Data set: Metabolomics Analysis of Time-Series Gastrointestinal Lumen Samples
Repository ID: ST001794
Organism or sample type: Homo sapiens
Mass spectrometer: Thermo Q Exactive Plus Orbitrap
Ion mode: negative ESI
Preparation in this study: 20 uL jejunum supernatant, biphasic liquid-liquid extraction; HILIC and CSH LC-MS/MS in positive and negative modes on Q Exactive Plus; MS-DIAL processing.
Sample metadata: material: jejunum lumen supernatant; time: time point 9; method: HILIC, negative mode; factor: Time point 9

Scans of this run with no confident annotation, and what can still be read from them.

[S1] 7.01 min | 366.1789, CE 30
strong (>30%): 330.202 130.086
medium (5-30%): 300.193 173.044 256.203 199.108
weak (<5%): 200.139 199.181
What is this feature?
Ion C15H29ClN3O5-, likely [M+Cl]- of C15H29N3O5; structure open.

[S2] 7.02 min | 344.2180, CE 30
strong (>30%): 300.192 74.023 [C2H4NO2-] 256.203 344.219 [C16H30N3O5- (precursor)]
medium (5-30%): 129.102 [C6H13N2O-] 225.160 [C12H21N2O2-] 143.118 [C7H15N2O-]
weak (<5%): 142.133 290.679 75.924
Identity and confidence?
Ion C16H30N3O5-, likely [M-H]- of C16H31N3O5; structure open. (p = 0.95).
Possible structures for C16H31N3O5 [M-H]- (probability): Ile-Ile-Thr, CCC(C)C(N)C(=O)NC(C(=O)NC(C(=O)O)C(C)O)C(C)CC 8% | Ile-Leu-Thr, CCC(C)C(N)C(=O)NC(CC(C)C)C(=O)NC(C(=O)O)C(C)O 5% | Leu-Leu-Thr, CC(C)CC(N)C(=O)NC(CC(C)C)C(=O)NC(C(=O)O)C(C)O 5% | Leu-Ile-Thr, CCC(C)C(NC(=O)C(N)CC(C)C)C(=O)NC(C(=O)O)C(C)O 5% | something else 77%

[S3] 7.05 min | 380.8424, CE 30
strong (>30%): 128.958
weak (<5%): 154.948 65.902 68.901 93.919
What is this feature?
Reads as inorganic or metal-containing ion. (p = 0.65)

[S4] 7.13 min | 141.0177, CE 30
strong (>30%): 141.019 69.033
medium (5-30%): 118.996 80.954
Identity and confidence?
Tentative composition C6H5O4-. This scan alone may not settle the call.

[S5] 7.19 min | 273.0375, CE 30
strong (>30%): 141.018 [C6H5O4-] 237.060 [C8H13O8-] 97.028 [C5H5O2-] 69.033 [C4H5O-]
medium (5-30%): 99.007 [C4H3O3-]
weak (<5%): 59.012 [C2H3O2-] 193.050 95.039 180.098 101.023 61.058
What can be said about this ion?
Tentative composition C8H14ClO8-. (p = 0.60).
Possible structures for C8H14O8 [M+Cl]- (probability): O=C1OC(C(O)C(O)C(O)CO)C(O)C1O 21% | O=C(O)C(=O)CC(O)C(O)C(O)C(O)CO 11% | 3,4,5-trihydroxy-6-(1,2,3-trihydroxypropyl)oxan-2-one, O=C1OC(C(O)C(O)CO)C(O)C(O)C1O 5% | 3-Deoxy-manno-oct-2-ulosonic acid, O=C(O)C1(O)CC(O)C(O)C(C(O)CO)O1 4% | O=C(O)C1(O)CC(O)C(C(O)C(O)CO)O1 3% | something else 56%

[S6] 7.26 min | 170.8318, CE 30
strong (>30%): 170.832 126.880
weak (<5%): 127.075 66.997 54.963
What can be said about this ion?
Reads as inorganic or metal-containing ion. (p = 0.65)

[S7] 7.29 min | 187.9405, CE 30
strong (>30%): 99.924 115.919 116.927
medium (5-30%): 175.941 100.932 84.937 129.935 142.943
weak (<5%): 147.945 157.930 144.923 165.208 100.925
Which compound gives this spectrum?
Reads as inorganic or metal-containing ion. (p = 0.80)

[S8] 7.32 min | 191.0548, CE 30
strong (>30%): 191.055 [C7H11O6- (precursor)]
medium (5-30%): 85.028 [C4H5O2-]
weak (<5%): 102.947 111.007 [C5H3O3-] 87.007 [C3H3O3-] 93.033 [C6H5O-] 127.039 [C6H7O3-] 129.017 [C5H5O4-] 71.012 [C3H3O2-] 173.044 [C7H9O5-] 111.043 [C6H7O2-] 59.012 [C2H3O2- acetate or sugar cross-ring ion] 146.937 173.098
What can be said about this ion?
[M-H]- of C7H12O6, probably Quinic acid, O=C(O)C1(O)CC(O)C(O)C(O)C1. (p = 0.87).
Possible structures for C7H12O6 [M-H]- (probability): Quinic acid, O=C(O)C1(O)CC(O)C(O)C(O)C1 87% | something else 13%

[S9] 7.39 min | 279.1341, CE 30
strong (>30%): 279.134 [C14H19N2O4- (precursor)] 116.070 [C5H10NO2-]
medium (5-30%): 127.087 [C6H11N2O-] 107.049 [C7H7O-] 173.091 [C7H13N2O3-]
weak (<5%): 232.923 218.116 [C13H16NO2-] 181.070 108.946 100.090 196.055 64.035 58.047
Which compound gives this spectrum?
[M-H]- of C14H20N2O4; probably Tyrosyl-Valine, CC(C)C(NC(=O)C(N)Cc1ccc(O)cc1)C(=O)O or a near isomer. (p = 0.82).
Possible structures for C14H20N2O4 [M-H]- (probability): Tyrosyl-Valine, CC(C)C(NC(=O)C(N)Cc1ccc(O)cc1)C(=O)O 82% | something else 18%

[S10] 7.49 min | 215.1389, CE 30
strong (>30%): 215.139 [C10H19N2O3- (precursor)] 171.149 [C9H19N2O-]
medium (5-30%): 116.070 [C5H10NO2-]
Identity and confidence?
Ion C10H19N2O3-, likely [M-H]- of C10H20N2O3; structure open. This scan alone may not settle the call. (p = 0.91).
Possible structures for C10H20N2O3 [M-H]- (probability): Valylvaline, CC(C)C(N)C(=O)NC(C(=O)O)C(C)C 13% | something else 87%

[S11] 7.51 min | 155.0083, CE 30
strong (>30%): 111.018 [C4H3N2O2-]
What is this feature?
[M-H]- of C5H4N2O4; best candidate, uncertain: Orotic acid, O=C(O)c1cc(O)nc(O)n1. This scan alone may not settle the call. (p = 0.53).
Possible structures for C5H4N2O4 [M-H]- (probability): Orotic acid, O=C(O)c1cc(O)nc(O)n1 53% | something else 47%

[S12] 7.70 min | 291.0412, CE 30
strong (>30%): 204.009 [C8H7NNaO2S-]
medium (5-30%): 291.041 [C11H12N2NaO4S- (precursor)] 181.019
weak (<5%): 235.999
Best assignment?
[M+Na-2H]- of C11H14N2O4S; best candidate, uncertain: 3-(Cystein-S-yl)paracetamol, CC(=O)Nc1ccc(O)c(SCC(N)C(=O)O)c1. Another ion of the same compound would help confirm this. (p = 0.63)

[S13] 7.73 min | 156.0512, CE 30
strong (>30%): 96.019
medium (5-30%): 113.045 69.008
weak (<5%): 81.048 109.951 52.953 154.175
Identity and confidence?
Fragments with one fitting formula: 96.019 C3H2N3O-, 69.008 C2HN2O-. Formula: undetermined. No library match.

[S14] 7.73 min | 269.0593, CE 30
strong (>30%): 182.027 [C8H8NO2S-]
weak (<5%): 200.109
What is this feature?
[M-H]- of C11H14N2O4S; best candidate, uncertain: 3-(Cystein-S-yl)paracetamol, CC(=O)Nc1ccc(O)c(SCC(N)C(=O)O)c1. This scan alone may not settle the call. (p = 0.63).
Possible structures for C11H14N2O4S [M-H]- (probability): 3-(Cystein-S-yl)paracetamol, CC(=O)Nc1ccc(O)c(SCC(N)C(=O)O)c1 63% | something else 37%

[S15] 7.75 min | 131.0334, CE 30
strong (>30%): 85.028 [C4H5O2-]
medium (5-30%): 131.033 [C5H7O4- (precursor)] 106.109 102.694 110.734 67.476
Which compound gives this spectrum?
Tentative composition C5H7O4-. (p = 0.89)

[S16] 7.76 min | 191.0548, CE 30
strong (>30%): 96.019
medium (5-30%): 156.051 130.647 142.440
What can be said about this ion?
The ion is C7H11O6-. This scan alone may not settle the call. Much of the strong signal is not assigned to this ion.

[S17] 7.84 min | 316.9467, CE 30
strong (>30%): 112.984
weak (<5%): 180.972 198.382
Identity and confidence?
Likely salt cluster ion: C5HO6F6Na2-. (p = 0.95)

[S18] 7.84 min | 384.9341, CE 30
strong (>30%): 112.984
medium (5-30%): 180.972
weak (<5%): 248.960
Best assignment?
Likely salt cluster ion: C6O6F9Na2-. (p = 0.96)

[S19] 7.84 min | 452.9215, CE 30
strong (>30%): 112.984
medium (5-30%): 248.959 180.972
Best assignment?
Reads as inorganic or metal-containing ion. (p = 0.80)

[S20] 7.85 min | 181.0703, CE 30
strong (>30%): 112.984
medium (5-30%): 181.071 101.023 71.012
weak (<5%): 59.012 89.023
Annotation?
The ion is C6H13O6-. This scan alone may not settle the call. Much of the strong signal is not assigned to this ion. The spectrum may be mixed.

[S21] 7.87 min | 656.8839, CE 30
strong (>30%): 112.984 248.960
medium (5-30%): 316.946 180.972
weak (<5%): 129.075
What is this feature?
Reads as inorganic or metal-containing ion. (p = 0.80)

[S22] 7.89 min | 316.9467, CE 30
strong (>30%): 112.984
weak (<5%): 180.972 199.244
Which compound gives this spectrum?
Likely salt cluster ion: C5H5O10Na4-. (p = 0.90)

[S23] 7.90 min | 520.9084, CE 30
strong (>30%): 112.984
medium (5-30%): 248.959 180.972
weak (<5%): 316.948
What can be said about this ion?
Reads as inorganic or metal-containing ion. (p = 0.80)

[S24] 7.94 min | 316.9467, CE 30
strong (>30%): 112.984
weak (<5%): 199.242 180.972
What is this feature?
Likely salt cluster ion: C5H5O10Na4-. (p = 0.90)

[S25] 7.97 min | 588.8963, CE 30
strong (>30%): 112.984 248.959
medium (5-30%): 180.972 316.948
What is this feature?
Reads as inorganic or metal-containing ion. (p = 0.80)

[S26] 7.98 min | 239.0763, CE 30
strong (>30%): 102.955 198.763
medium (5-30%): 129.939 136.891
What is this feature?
Tentative composition C8H15O8-. Much of the strong signal is not assigned to this ion.

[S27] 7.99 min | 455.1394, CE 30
strong (>30%): 323.097 [C12H19O10-] 455.139 [C17H27O14- (precursor)]
medium (5-30%): 113.023 [C5H5O3-] 59.012 [C2H3O2-] 161.044 [C6H9O5-] 71.012 [C3H3O2-] 89.023 [C3H5O3-] 101.023 [C4H5O3-] 143.033 [C6H7O4-]
weak (<5%): 95.012 125.023 201.001 85.028 305.088
Best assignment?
Tentative composition C17H27O14-. (p = 0.74)

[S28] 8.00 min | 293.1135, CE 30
strong (>30%): 164.070 [C9H10NO2-] 127.050 [C5H7N2O2-] 275.103
medium (5-30%): 293.114 [C14H17N2O5- (precursor)] 147.043 [C9H7O2-] 128.034 [C5H6NO3-] 101.070 [C4H9N2O-] 274.878 205.132 [C12H17N2O-]
weak (<5%): 185.106 [C12H13N2-] 68.022 141.898 147.941
Annotation?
[M-H]- of C14H18N2O5; probably 4-amino-4-[(1-carboxy-2-phenylethyl)carbamoyl]butanoic acid, NC(CCC(=O)O)C(=O)NC(Cc1ccccc1)C(=O)O or a near isomer. (p = 0.71).
Possible structures for C14H18N2O5 [M-H]- (probability): 4-amino-4-[(1-carboxy-2-phenylethyl)carbamoyl]butanoic acid, NC(CCC(=O)O)C(=O)NC(Cc1ccccc1)C(=O)O 71% | Glutamylphenylalanine, NC(CCC(=O)NC(Cc1ccccc1)C(=O)O)C(=O)O 8% | something else 21%

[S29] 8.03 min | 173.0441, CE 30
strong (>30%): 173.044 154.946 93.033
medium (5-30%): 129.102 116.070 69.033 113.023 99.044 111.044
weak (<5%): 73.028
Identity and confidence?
The ion is C7H9O5-.
